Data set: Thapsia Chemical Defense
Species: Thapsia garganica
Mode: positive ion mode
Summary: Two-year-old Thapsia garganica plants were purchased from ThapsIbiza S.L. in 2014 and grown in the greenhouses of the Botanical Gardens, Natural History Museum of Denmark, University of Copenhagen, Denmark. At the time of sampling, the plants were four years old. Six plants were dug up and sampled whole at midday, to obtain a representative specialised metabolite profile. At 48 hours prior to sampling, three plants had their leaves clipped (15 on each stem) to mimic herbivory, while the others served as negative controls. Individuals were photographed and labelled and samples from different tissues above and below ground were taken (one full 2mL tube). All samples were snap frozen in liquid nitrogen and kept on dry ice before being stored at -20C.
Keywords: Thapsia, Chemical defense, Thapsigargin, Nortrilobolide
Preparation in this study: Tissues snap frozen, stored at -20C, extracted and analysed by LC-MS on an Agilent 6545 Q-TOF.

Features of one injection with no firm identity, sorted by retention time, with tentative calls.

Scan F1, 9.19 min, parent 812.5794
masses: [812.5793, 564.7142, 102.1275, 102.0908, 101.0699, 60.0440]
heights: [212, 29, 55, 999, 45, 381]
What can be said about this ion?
Fragments with one fitting formula: 102.1275 C6H16N+, 60.0440 C2H6NO+. Formula: undetermined. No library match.

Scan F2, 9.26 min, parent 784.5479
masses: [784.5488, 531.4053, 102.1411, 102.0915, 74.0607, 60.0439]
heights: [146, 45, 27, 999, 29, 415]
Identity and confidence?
Fragments with one fitting formula: 102.0915 C5H12NO+, 60.0439 C2H6NO+. Formula: undetermined. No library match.

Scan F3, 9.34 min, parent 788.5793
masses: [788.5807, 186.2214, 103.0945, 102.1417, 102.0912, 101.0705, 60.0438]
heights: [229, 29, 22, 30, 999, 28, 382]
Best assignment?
Fragments with one fitting formula: 102.0912 C5H12NO+, 60.0438 C2H6NO+. Formula: undetermined. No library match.

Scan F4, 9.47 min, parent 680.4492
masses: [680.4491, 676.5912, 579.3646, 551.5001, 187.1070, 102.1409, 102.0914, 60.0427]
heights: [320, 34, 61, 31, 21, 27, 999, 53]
assignment: ["precursor", null, "C29H56O9P+", null, null, null, "C5H12NO+", null]
Identity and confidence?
Tentatively the lipid PS 28:0 (C34H66NO10P, [M+H]+). A better scan would help confirm this. (p = 0.67)

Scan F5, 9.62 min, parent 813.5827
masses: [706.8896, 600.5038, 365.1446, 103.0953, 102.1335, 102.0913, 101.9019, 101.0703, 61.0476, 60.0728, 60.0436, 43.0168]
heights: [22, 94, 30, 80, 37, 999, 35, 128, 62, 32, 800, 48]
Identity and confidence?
Fragments with one fitting formula: 102.0913 C5H12NO+, 101.0703 C4H9N2O+, 60.0436 C2H6NO+. Formula: undetermined. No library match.

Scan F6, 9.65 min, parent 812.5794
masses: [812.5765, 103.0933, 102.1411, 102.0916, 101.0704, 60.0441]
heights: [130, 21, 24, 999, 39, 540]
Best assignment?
Fragments with one fitting formula: 102.0916 C5H12NO+, 60.0441 C2H6NO+. Formula: undetermined. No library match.

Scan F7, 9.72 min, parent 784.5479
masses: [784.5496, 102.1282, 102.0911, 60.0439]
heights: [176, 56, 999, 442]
assignment: ["precursor", "C6H16N+", "C5H12NO+", "C2H6NO+"]
Identity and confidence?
Ion formula probably C43H79NO9P+.

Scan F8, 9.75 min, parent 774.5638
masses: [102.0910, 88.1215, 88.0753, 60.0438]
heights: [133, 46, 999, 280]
assignment: ["C5H12NO+", null, "C4H10NO+", "C2H6NO+"]
What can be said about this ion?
Probably PS 36:0, C42H82NO10P, as [M+H-H2O]+. A better scan would help confirm this. (p = 0.75)

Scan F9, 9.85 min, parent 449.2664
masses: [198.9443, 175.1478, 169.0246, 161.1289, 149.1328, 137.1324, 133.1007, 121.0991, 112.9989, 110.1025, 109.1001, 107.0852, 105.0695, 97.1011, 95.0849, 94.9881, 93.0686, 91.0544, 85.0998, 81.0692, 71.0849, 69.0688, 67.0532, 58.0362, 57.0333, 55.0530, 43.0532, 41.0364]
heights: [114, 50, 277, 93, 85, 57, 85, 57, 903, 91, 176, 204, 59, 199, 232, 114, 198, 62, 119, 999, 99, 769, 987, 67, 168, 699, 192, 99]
assignment: [null, "C13H19+", null, null, "C11H17+", "C10H17+", "C10H13+", null, "CH6O4P+", null, "C8H13+", "C8H11+", "C8H9+", "C7H13+", "C7H11+", "CH4O3P+", null, "C7H7+", null, "C6H9+", "C5H11+", "C5H9+", "C5H7+", null, "C3H5O+", null, "C3H7+", null]
Annotation?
C22H42O7P+; most likely C22H41O7P as [M+H]+. No structure assigned. A better scan would help confirm this. (p = 0.81).
Structure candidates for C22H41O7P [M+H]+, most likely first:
  CCCCCC=CCC=CCCCCCCCC(=O)OCC(O)COP(=O)(O)OC: 0.37
  CCCCCC=CCC=CCCCCCCCC(=O)OC(CO)COP(=O)(O)OC (in silico): 0.04
  something else: 0.59

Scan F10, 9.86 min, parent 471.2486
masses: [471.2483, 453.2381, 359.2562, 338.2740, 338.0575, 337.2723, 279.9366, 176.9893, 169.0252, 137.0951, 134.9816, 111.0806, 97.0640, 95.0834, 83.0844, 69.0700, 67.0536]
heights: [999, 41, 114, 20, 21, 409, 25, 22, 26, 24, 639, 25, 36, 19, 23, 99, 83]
assignment: ["precursor", "C22H39NaO6P+", "C21H36NaO3+", null, null, null, null, null, null, null, "CH5NaO4P+", null, "C6H9O+", null, null, "C5H9+", "C5H7+"]
Identity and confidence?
Tentatively CCCCCC=CCC=CCCCCCCCC(=O)OCC(O)COP(=O)(O)OC or a related isomer (C22H41O7P, [M+Na]+). (p = 0.52).
Structure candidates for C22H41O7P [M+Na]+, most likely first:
  CCCCCC=CCC=CCCCCCCCC(=O)OCC(O)COP(=O)(O)OC: 0.24
  CCCCCC=CCC=CCCCCCCCC(=O)OC(CO)COP(=O)(O)OC (in silico): 0.06
  something else: 0.70

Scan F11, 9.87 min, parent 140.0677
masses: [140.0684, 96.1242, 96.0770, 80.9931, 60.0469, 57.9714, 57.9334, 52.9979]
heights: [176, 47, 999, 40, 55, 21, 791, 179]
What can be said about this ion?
Ion formula probably C5H11NNaO2+. A better scan would help confirm this.

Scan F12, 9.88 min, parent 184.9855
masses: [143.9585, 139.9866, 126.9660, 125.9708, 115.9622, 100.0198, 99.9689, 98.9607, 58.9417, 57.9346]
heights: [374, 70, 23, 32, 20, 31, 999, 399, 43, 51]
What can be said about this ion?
Reads as inorganic or metal-containing ion. (p = 0.80)

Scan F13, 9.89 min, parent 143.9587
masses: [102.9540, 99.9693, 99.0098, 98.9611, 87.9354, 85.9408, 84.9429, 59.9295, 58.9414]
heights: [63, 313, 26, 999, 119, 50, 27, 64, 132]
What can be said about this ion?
Reads as inorganic or metal-containing ion. (p = 0.80)

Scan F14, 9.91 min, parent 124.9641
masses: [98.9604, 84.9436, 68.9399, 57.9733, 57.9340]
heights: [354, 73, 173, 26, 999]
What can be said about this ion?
Reads as inorganic or metal-containing ion. (p = 0.80)

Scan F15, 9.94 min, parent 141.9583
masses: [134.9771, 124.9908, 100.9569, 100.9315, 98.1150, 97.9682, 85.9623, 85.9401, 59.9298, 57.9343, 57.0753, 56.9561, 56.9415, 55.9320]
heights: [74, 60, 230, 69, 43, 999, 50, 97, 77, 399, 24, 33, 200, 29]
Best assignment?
Reads as inorganic or metal-containing ion. (p = 0.80)

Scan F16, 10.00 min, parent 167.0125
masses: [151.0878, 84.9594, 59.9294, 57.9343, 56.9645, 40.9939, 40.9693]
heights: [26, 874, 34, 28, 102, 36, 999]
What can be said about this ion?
Reads as inorganic or metal-containing ion. (p = 0.80)
